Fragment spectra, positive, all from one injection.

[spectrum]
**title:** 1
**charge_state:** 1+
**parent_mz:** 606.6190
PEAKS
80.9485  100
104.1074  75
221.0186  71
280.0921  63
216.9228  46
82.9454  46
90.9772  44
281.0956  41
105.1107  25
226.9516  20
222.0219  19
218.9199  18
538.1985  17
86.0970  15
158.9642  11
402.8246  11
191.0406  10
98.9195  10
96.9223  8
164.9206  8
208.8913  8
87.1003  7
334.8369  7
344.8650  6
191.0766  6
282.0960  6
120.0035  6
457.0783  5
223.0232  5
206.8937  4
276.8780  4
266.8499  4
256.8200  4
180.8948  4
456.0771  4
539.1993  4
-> Reads as inorganic or metal-containing ion. Eluted at 0.3 min.

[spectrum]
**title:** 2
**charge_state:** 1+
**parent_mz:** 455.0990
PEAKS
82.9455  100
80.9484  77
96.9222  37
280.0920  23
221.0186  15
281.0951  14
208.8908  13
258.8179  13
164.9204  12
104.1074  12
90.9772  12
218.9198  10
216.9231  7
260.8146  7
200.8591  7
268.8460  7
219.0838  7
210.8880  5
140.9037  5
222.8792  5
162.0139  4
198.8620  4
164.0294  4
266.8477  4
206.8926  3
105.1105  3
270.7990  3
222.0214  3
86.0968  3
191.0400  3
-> Reads as inorganic or metal-containing ion. Eluted at 0.3 min.

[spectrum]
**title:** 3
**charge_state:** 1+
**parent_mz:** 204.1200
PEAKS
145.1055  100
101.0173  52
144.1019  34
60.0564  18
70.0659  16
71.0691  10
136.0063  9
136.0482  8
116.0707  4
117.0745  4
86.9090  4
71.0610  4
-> Reads as inorganic or metal-containing ion. A better scan would help confirm this. Eluted at 0.3 min.

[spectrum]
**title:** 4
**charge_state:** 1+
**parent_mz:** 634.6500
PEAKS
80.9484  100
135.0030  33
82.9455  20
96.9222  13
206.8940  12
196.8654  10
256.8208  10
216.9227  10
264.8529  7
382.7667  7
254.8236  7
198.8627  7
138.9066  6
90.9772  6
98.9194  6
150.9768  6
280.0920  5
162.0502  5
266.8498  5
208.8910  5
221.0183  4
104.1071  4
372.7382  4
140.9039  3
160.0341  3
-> Reads as inorganic or metal-containing ion. Eluted at 0.3 min.

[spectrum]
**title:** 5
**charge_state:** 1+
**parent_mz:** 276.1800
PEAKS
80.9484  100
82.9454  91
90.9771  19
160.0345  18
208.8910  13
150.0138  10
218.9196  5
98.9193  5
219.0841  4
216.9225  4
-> Reads as inorganic or metal-containing ion. A better scan would help confirm this. Eluted at 0.3 min.

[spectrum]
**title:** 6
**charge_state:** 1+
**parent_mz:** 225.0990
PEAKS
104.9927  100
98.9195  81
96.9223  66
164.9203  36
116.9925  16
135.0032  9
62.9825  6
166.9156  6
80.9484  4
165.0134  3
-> Reads as inorganic or metal-containing ion. A better scan would help confirm this. Eluted at 0.3 min.

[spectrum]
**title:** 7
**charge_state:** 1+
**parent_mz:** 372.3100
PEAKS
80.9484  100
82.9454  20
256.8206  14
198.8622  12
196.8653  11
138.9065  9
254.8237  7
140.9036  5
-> Tentative composition C21H42NO4+. A better scan would help confirm this. Much of the strong signal is not assigned to this ion. Eluted at 0.3 min.

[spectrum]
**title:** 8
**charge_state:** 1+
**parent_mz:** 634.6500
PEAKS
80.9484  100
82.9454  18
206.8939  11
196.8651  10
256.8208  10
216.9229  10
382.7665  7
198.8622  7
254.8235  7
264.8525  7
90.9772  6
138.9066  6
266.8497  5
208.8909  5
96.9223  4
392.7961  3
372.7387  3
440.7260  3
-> Reads as inorganic or metal-containing ion. Eluted at 0.3 min.

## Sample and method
Organism or sample type: Papio
MS platform: Q Exactive
Preparation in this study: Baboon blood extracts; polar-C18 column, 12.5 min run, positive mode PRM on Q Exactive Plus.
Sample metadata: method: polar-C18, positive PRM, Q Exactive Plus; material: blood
Title: Massive UTEP BB Pos PRM 04192019
